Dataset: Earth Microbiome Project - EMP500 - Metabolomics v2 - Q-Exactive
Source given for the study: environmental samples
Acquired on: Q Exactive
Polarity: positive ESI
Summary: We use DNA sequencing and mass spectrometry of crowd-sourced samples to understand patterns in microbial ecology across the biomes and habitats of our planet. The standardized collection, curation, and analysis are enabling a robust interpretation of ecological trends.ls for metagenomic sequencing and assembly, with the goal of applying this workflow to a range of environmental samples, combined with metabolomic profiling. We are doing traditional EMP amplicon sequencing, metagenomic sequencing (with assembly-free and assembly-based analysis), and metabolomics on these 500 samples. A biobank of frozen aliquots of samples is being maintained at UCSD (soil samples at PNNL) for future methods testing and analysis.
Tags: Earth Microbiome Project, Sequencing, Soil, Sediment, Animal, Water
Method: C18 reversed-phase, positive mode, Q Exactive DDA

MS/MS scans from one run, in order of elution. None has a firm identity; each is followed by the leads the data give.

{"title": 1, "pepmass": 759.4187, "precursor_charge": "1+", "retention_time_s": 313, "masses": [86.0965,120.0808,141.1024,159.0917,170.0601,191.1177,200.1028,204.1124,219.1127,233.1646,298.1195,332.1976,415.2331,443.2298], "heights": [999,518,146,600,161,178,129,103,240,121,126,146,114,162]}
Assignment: Ion formula probably C40H55N8O7+.
Annotated peaks: 332.1976 C18H26N3O3+; 298.1195 C16H16N3O3+; 233.1646 C14H21N2O+; 219.1127 C12H15N2O2+; 204.1124 C11H14N3O+; 200.1028 C8H14N3O3+; 191.1177 C11H15N2O+; 170.0601 C11H8NO+; 159.0917 C10H11N2+; 141.1024 C7H13N2O+; 120.0808 C8H10N+; 86.0965 C5H12N+

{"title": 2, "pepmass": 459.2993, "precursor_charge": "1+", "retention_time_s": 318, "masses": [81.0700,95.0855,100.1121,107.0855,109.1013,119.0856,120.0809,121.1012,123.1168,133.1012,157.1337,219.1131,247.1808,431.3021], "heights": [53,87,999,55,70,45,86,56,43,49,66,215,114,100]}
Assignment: By mass alone: 157.1337 C8H17N2O+, 120.0809 C8H10N+, 109.1013 C8H13+, 107.0855 C8H11+, 100.1121 C6H14N+, 95.0855 C7H11+, 81.0700 C6H9+. Formula candidates: C23H44N2O5P+, score 0.19. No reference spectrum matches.

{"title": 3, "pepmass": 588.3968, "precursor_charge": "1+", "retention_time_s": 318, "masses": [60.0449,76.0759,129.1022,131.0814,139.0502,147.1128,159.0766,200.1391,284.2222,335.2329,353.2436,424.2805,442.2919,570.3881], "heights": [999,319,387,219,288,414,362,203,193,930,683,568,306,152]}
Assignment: Formula candidates: C28H54N5O8+, score 0.77. The first would be C28H53N5O8 as [M+H]+. If C28H54N5O8+: fragment formulas: 570.3881 C28H52N5O7+, 442.2919 C22H40N3O6+, 424.2805 C22H38N3O5+, 353.2436 C19H33N2O4+, 335.2329 C19H31N2O3+, 284.2222 C16H30NO3+, 200.1391 C9H18N3O2+, 159.0766 C6H11N2O3+, 139.0502 C6H7N2O2+, 129.1022 C6H13N2O+, 76.0759 C3H10NO+, 60.0449 C2H6NO+. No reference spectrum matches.

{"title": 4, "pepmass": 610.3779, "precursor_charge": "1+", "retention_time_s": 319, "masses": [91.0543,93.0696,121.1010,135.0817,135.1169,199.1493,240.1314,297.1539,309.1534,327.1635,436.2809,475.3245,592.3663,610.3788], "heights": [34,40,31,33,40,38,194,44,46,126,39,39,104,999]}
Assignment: Neutral losses: H2O to 592.3663. By mass alone: 93.0696 C7H9+, 91.0543 C7H7+. No formula scored well. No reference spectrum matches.

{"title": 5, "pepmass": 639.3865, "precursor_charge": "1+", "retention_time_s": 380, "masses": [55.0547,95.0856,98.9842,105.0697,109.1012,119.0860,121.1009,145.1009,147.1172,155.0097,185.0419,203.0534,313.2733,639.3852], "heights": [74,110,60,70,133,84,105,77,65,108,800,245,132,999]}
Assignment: Ion formula probably C36H56NaO8+.
Annotated peaks: 639.3852 C36H56NaO8+ (precursor); 313.2733 C19H37O3+; 203.0534 C6H12NaO6+; 185.0419 C6H10NaO5+; 119.0860 C9H11+; 109.1012 C8H13+; 105.0697 C8H9+; 95.0856 C7H11+; 55.0547 C4H7+

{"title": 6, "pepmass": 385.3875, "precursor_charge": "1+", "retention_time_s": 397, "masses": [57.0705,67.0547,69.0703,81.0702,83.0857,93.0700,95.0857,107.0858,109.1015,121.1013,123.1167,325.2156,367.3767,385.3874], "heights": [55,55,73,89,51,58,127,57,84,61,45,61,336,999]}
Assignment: Neutral losses: H2O to 367.3767. By mass alone: 109.1015 C8H13+, 107.0858 C8H11+, 95.0857 C7H11+, 93.0700 C7H9+, 83.0857 C6H11+, 81.0702 C6H9+, 69.0703 C5H9+, 67.0547 C5H7+. No formula scored well. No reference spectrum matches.

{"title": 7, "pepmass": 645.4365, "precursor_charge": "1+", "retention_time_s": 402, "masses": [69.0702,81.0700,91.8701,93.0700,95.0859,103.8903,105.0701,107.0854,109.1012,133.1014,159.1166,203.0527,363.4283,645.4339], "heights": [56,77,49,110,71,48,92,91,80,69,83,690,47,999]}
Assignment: Ion formula probably C38H61O8+. Another ion of the same compound would help confirm this.

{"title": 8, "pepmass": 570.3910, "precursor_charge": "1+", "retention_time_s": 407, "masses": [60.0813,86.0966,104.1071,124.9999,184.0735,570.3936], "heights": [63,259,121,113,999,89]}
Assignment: Ion formula probably C31H57NO6P+.
Annotated peaks: 570.3936 C31H57NO6P+ (precursor); 184.0735 C5H15NO4P+; 124.9999 C2H6O4P+; 104.1071 C5H14NO+; 86.0966 C5H12N+; 60.0813 C3H10N+

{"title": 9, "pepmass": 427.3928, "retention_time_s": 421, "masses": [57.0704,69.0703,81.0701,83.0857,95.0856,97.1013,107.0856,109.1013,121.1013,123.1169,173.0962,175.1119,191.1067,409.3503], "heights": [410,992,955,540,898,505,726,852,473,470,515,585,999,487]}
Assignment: By mass alone: 109.1013 C8H13+, 107.0856 C8H11+, 97.1013 C7H13+, 95.0856 C7H11+, 83.0857 C6H11+, 81.0701 C6H9+, 69.0703 C5H9+, 57.0704 C4H9+. No formula scored well. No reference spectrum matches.

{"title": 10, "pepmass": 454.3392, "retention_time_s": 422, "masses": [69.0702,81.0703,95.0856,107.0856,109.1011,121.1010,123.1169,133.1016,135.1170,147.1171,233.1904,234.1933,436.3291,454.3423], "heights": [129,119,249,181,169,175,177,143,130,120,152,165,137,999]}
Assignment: Ion formula probably C30H45O3+. The selected precursor is its M+1 isotope peak.

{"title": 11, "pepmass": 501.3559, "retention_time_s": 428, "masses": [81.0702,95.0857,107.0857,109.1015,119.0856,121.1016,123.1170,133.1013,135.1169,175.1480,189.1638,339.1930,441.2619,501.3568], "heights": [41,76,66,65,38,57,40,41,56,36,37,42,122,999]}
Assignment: Likely formula C31H48O5 ([M+H]+, ion C31H49O5+).
Annotated peaks: 501.3568 C31H49O5+ (precursor); 189.1638 C14H21+; 119.0856 C9H11+; 109.1015 C8H13+; 107.0857 C8H11+; 95.0857 C7H11+; 81.0702 C6H9+

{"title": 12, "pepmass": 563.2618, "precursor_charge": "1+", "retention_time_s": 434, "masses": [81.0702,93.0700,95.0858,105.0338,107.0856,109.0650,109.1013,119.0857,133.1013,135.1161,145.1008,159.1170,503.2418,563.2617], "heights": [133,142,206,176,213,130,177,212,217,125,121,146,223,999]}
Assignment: Ion formula probably C31H40NaO8+. Another ion of the same compound would help confirm this.
Annotated peaks: 563.2617 C31H40NaO8+ (precursor); 503.2418 C29H36NaO6+ (loss of C2H4O2); 119.0857 C9H11+; 109.1013 C8H13+; 109.0650 C7H9O+; 107.0856 C8H11+; 105.0338 C7H5O+; 95.0858 C7H11+; 93.0700 C7H9+; 81.0702 C6H9+

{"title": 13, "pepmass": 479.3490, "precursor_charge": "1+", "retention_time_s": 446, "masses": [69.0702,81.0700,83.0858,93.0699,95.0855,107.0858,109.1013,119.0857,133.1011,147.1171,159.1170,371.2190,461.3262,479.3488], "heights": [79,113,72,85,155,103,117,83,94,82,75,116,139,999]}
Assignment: Ion formula probably C30H48NaO3+.
Annotated peaks: 479.3488 C30H48NaO3+ (precursor); 119.0857 C9H11+; 109.1013 C8H13+; 107.0858 C8H11+; 95.0855 C7H11+; 93.0699 C7H9+; 83.0858 C6H11+; 81.0700 C6H9+; 69.0702 C5H9+

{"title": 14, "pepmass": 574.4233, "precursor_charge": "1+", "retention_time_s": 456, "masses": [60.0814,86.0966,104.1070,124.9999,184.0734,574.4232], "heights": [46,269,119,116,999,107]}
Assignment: Probably LPC 23:1 or its isomer PC O-23:1, C31H62NO7P, as [M+H-H2O]+.
Annotated peaks: 574.4232 C31H61NO6P+ (precursor); 184.0734 C5H15NO4P+; 124.9999 C2H6O4P+; 104.1070 C5H14NO+; 86.0966 C5H12N+; 60.0814 C3H10N+

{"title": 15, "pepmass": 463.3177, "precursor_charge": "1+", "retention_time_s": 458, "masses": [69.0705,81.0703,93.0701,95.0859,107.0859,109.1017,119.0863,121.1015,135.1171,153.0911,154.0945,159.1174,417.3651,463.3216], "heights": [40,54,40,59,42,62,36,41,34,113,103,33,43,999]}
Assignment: By mass alone: 109.1017 C8H13+, 107.0859 C8H11+, 95.0859 C7H11+, 93.0701 C7H9+, 81.0703 C6H9+. No formula scored well. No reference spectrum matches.

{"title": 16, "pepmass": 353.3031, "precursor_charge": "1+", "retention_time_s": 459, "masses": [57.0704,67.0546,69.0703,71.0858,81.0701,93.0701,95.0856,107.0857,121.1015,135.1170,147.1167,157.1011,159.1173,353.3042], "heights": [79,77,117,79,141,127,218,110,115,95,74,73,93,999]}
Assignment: By mass alone: 107.0857 C8H11+, 95.0856 C7H11+, 93.0701 C7H9+, 81.0701 C6H9+, 71.0858 C5H11+, 69.0703 C5H9+, 67.0546 C5H7+, 57.0704 C4H9+. No formula scored well. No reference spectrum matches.

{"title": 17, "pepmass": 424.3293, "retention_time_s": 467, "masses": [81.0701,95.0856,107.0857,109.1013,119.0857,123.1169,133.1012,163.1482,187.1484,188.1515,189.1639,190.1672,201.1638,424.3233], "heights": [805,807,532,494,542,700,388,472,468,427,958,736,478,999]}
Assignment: Likely formula C29H46O4 ([M+H-2H2O]+, ion C29H43O2+). Class: Steroids and steroid derivatives. The selected precursor is its M+1 isotope peak.

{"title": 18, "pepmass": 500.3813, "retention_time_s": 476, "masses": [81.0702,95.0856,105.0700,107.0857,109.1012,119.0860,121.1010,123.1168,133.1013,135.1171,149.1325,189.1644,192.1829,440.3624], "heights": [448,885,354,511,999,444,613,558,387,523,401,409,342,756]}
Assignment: By mass alone: 119.0860 C9H11+, 109.1012 C8H13+, 107.0857 C8H11+, 105.0700 C8H9+, 95.0856 C7H11+, 81.0702 C6H9+. No formula scored well. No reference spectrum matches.

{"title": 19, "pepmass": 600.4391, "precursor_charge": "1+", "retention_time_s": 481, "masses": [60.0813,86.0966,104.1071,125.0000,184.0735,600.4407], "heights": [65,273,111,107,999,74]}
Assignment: Probably LPC 25:2 or its isomer PC O-25:2, C33H64NO7P, as [M+H-H2O]+.
Annotated peaks: 600.4407 C33H63NO6P+ (precursor); 184.0735 C5H15NO4P+; 125.0000 C2H6O4P+; 104.1071 C5H14NO+; 86.0966 C5H12N+; 60.0813 C3H10N+

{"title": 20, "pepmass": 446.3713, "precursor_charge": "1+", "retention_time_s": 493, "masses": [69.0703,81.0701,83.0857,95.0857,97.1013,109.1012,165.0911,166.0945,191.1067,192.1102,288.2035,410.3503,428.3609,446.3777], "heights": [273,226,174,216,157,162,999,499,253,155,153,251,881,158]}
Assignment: Ion formula probably C29H49O3+. Class: Prenol lipids. The selected precursor is its M+1 isotope peak.

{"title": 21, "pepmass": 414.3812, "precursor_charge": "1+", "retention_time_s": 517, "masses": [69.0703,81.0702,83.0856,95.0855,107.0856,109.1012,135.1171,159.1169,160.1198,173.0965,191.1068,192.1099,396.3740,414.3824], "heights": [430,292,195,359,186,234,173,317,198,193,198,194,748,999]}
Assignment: Ion formula probably C29H49O+. The selected precursor is its M+1 isotope peak.

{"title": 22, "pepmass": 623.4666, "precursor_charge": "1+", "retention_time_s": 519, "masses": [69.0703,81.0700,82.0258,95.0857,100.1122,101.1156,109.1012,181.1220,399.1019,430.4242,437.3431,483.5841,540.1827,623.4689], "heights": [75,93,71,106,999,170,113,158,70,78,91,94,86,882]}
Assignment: By mass alone: 109.1012 C8H13+, 100.1122 C6H14N+, 95.0857 C7H11+, 81.0700 C6H9+, 69.0703 C5H9+. No formula scored well. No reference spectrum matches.

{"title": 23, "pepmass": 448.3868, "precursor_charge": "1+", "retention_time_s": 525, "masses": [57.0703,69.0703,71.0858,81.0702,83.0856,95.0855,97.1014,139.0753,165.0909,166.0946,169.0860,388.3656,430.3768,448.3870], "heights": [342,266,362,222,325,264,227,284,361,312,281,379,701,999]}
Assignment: Neutral losses: H2O to 430.3768, C2H4O2 to 388.3656. By mass alone: 97.1014 C7H13+, 95.0855 C7H11+, 83.0856 C6H11+, 81.0702 C6H9+, 71.0858 C5H11+, 69.0703 C5H9+, 57.0703 C4H9+. No formula scored well. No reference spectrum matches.

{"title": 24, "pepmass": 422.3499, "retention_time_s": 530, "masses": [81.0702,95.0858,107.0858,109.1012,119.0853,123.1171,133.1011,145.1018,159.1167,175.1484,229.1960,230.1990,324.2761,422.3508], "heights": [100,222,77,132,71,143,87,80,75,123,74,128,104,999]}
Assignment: By mass alone: 119.0853 C9H11+, 109.1012 C8H13+, 107.0858 C8H11+, 95.0858 C7H11+, 81.0702 C6H9+. No formula scored well. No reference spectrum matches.

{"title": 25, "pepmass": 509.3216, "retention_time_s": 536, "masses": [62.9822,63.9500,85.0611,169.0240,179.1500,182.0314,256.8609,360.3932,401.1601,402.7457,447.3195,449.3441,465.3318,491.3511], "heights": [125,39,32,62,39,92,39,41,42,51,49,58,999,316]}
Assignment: Neutral losses: CO2 to 465.3318. By mass alone: 169.0240 C6H5N2O4+. No formula scored well. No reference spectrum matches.

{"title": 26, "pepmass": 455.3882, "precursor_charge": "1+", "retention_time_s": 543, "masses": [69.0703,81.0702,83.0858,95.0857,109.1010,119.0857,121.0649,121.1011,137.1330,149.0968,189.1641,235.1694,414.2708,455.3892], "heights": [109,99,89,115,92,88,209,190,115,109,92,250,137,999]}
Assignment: Likely formula C31H50O2 ([M+H]+, ion C31H51O2+).
Annotated peaks: 455.3892 C31H51O2+ (precursor); 235.1694 C15H23O2+; 189.1641 C14H21+; 149.0968 C10H13O+; 137.1330 C10H17+; 121.0649 C8H9O+; 119.0857 C9H11+; 109.1010 C8H13+; 95.0857 C7H11+; 83.0858 C6H11+; 81.0702 C6H9+; 69.0703 C5H9+

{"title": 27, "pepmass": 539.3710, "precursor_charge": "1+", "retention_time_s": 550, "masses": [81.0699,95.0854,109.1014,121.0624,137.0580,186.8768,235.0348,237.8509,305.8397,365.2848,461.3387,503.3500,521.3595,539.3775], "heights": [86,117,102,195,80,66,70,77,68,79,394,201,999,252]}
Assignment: Likely formula C32H52O5 ([M+Na]+, ion C32H52NaO5+).
Annotated peaks: 539.3775 C32H52NaO5+ (precursor); 521.3595 C32H50NaO4+ (loss of H2O); 461.3387 C30H46NaO2+ (loss of C2H6O3); 365.2848 C26H37O+; 137.0580 C6H10NaO2+; 121.0624 C6H10NaO+; 109.1014 C8H13+; 95.0854 C7H11+; 81.0699 C6H9+

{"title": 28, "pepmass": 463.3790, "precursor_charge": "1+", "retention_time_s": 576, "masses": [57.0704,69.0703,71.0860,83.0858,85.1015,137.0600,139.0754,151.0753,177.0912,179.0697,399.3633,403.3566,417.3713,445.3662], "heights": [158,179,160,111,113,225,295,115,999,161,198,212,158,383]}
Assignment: Likely formula C29H50O4 ([M+H]+, ion C29H51O4+).
Candidates for C29H50O4 [M+H]+, with the chance of each: 12% CC1=C(C)C(=O)C2(CCC(C)(O)CCCC(C)CCCC(C)CCCC(C)C)OC2(C)C1=O; 8% Alpha-Tocospiro A, CC(=O)C1(O)C(C)=C(C)C(=O)C12CCC(C)(CCCC(C)CCCC(C)CCCC(C)C)O2; 8% CC1=C(CCC(C)(O)CCCC(C)CCCC(C)CCCC(C)C)C(=O)C2(C)OC2(C)C1=O; 6% CC(=O)C12OC(C)(CCCC(C)CCCC(C)CCCC(C)C)CCC1(O)C(=O)C(C)=C2C; 4% CC1=C(C)C(=O)C2(CCC(C)(CCCC(C)CCCC(C)CCCC(C)C)O2)C(C)(O)C1=O; 62% something else
Annotated peaks: 403.3566 C27H47O2+ (loss of C2H4O2); 399.3633 C28H47O+ (loss of CH2O2 + H2O); 179.0697 C10H11O3+; 177.0912 C11H13O2+; 151.0753 C9H11O2+; 139.0754 C8H11O2+; 137.0600 C8H9O2+; 85.1015 C6H13+; 83.0858 C6H11+; 71.0860 C5H11+; 69.0703 C5H9+; 57.0704 C4H9+
